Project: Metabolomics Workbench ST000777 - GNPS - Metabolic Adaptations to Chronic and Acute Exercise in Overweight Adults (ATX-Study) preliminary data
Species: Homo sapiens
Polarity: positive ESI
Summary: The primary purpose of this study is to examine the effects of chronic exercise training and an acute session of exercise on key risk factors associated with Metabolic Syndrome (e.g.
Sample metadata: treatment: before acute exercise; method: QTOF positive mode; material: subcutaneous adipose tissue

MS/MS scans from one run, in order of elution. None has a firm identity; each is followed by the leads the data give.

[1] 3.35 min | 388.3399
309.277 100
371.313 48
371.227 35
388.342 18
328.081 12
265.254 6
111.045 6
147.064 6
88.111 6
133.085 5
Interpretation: Tentatively 2-(2-hydroxyethoxy)ethyl (Z)-octadec-9-enoate, CCCCCCCCC=CCCCCCCCC(=O)OCCOCCO or a related isomer (C22H42O4, [M+NH4]+). (p = 0.58).
Fragment ions: m/z 388.342 precursor; m/z 371.313 C22H43O4+; m/z 309.277 C20H37O2+; m/z 111.045 C6H7O2+
Possible structures for C22H42O4 [M+NH4]+ (probability): 2-(2-hydroxyethoxy)ethyl (Z)-octadec-9-enoate, CCCCCCCCC=CCCCCCCCC(=O)OCCOCCO (0.58); not listed (0.42)

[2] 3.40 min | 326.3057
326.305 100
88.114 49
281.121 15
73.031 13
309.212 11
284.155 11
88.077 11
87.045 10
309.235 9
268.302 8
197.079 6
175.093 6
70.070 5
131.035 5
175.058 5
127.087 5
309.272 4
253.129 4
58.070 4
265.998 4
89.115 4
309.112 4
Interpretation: Unknown.

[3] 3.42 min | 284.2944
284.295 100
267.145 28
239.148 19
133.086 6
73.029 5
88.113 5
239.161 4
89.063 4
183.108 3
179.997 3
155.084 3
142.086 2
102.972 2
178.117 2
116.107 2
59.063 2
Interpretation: Best ion formula, uncertain: C18H38NO+.

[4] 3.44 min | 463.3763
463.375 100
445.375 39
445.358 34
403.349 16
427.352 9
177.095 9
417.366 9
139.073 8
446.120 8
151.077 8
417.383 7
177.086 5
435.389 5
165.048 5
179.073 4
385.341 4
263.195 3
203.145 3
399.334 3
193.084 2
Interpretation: Ion formula C29H51O4+; adduct and structure open. This scan alone may not settle the call.

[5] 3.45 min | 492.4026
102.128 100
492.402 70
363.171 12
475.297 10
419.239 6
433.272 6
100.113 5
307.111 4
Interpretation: Small ions: 102.128 C6H16N+, 100.113 C6H14N+. Candidate ion formulas, none certain: C30H54NO4+ (score 0.29, explains 31%).

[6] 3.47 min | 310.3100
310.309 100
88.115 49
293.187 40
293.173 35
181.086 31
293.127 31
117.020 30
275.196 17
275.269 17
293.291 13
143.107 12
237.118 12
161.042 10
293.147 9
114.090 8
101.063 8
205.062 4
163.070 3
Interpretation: Best ion formula, uncertain: C20H40NO+. The call may need more than this one scan.

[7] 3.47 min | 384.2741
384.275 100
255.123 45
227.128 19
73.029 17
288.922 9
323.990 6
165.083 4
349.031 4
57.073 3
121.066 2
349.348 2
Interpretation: Candidate ion formulas, none certain: C21H38NO5+ (score 0.54, explains 55%). Top candidate: [M+H]+ of C21H37NO5. Assuming C21H38NO5+: fragments: 255.123 C13H19O5+, 227.128 C12H19O4+, 121.066 C8H9O+, 73.029 C3H5O2+.

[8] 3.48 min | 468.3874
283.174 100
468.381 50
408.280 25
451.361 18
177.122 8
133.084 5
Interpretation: Tentatively Hexaethylene glycol monododecyl ether, CCCCCCCCCCCCOCCOCCOCCOCCOCCOCCO or a related isomer (C24H50O7, [M+NH4]+). Class: Organooxygen compounds. (p = 0.52).
Fragment ions: m/z 451.361 C24H51O7+; m/z 283.174 C12H27O7+
Possible structures for C24H50O7 [M+NH4]+ (probability): Hexaethylene glycol monododecyl ether, CCCCCCCCCCCCOCCOCCOCCOCCOCCOCCO (0.52); not listed (0.48)

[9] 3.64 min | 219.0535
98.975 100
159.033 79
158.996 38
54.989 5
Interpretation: Reads as metal adduct ion. (p = 0.60)

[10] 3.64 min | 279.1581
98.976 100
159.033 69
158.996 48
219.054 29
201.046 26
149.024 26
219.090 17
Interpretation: Probably not a sample metabolite as such: calcium adduct ion, CaC10H27N2O4+. (p = 0.73)

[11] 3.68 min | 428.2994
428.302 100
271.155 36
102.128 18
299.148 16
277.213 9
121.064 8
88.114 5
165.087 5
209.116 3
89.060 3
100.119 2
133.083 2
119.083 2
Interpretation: Candidate ion formulas, none certain: C23H42NO6+ (score 0.67, explains 62%). Assuming C23H42NO6+: fragments: 299.148 C15H23O6+, 271.155 C14H23O5+, 209.116 C12H17O3+, 121.064 C8H9O+.

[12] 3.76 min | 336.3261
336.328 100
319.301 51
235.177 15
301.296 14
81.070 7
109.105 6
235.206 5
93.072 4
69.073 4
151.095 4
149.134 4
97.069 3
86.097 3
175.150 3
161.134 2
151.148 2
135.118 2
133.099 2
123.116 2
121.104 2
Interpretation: Best ion formula, uncertain: C22H42NO+. This scan alone may not settle the call. (p = 0.69).
Fragment ions: m/z 336.328 precursor; m/z 319.301 C22H39O+; m/z 235.206 C16H27O+; m/z 151.148 C11H19+; m/z 123.116 C9H15+; m/z 86.097 C5H12N+; m/z 81.070 C6H9+

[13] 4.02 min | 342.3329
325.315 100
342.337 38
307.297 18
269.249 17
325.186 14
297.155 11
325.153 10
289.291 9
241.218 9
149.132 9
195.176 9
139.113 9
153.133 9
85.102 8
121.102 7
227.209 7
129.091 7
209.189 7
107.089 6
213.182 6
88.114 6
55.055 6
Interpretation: Ion formula C21H44NO2+; adduct and structure open. This scan alone may not settle the call. Much of the strong signal is not assigned to this ion.

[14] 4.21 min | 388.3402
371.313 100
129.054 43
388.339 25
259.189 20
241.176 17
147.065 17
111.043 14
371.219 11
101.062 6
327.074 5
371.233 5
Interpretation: Likely Di(2-ethylhexyl) adipate, CCCCC(CC)COC(=O)CCCCC(=O)OCC(CC)CCCC (C22H42O4, [M+NH4]+). (p = 0.84).
Fragment ions: m/z 388.339 precursor; m/z 371.313 C22H43O4+; m/z 259.189 C14H27O4+ (*OC(=O)CCCCC(=O)OCC(CC)CCCC); m/z 147.065 C6H11O4+; m/z 129.054 C6H9O3+; m/z 111.043 C6H7O2+
Possible structures for C22H42O4 [M+NH4]+ (probability): Di(2-ethylhexyl) adipate, CCCCC(CC)COC(=O)CCCCC(=O)OCC(CC)CCCC (0.84); Dioctyl adipate, CCCCCCCCOC(=O)CCCCC(=O)OCCCCCCCC (0.07); not listed (0.09)

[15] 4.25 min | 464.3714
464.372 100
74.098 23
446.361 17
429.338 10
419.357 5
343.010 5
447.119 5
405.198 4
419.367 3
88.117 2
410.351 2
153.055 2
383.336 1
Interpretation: Best ion formula, uncertain: C28H50NO4+.

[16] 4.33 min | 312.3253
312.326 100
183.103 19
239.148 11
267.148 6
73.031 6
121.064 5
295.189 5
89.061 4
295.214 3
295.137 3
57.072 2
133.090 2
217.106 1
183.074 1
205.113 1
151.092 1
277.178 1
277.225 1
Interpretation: Best ion formula, uncertain: C20H42NO+. The call may need more than this one scan.

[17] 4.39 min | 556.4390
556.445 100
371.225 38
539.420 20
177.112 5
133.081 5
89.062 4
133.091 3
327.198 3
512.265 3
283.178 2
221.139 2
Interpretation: Likely Octaethylene glycol monododecyl ether, CCCCCCCCCCCCOCCOCCOCCOCCOCCOCCOCCOCCO or a close isomer (C28H58O9, [M+NH4]+). Class: Organooxygen compounds. This scan alone may not settle the call. (p = 0.75).
Fragment ions: m/z 556.445 precursor; m/z 371.225 C16H35O9+; m/z 221.139 C10H21O5+; m/z 177.112 C8H17O4+
Possible structures for C28H58O9 [M+NH4]+ (probability): Octaethylene glycol monododecyl ether, CCCCCCCCCCCCOCCOCCOCCOCCOCCOCCOCCOCCO (0.75); not listed (0.25)

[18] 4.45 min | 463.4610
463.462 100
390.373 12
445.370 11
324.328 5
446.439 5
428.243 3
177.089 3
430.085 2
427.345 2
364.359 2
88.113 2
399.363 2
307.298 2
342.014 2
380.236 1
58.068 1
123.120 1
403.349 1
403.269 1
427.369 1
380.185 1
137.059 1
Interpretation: Best ion formula, uncertain: C30H59N2O+.

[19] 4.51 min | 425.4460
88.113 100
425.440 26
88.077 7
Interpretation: Small ions: 88.113 C5H14N+, 88.077 C4H10NO+. Candidate ion formulas, none certain: C27H57N2O+ (score 0.24, explains 48%).

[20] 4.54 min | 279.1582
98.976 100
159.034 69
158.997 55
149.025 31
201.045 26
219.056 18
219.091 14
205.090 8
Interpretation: Probably not a sample metabolite as such: calcium adduct ion, CaC10H27N2O4+. (p = 0.73)

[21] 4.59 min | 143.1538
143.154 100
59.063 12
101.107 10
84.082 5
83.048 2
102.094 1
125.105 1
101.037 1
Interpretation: Best ion formula, uncertain: C8H19N2+. This ion alone may not settle the call.

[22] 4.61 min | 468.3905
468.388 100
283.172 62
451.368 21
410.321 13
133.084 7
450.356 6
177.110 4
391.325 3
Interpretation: Best ion formula, uncertain: C24H54NO7+. This scan alone may not settle the call.
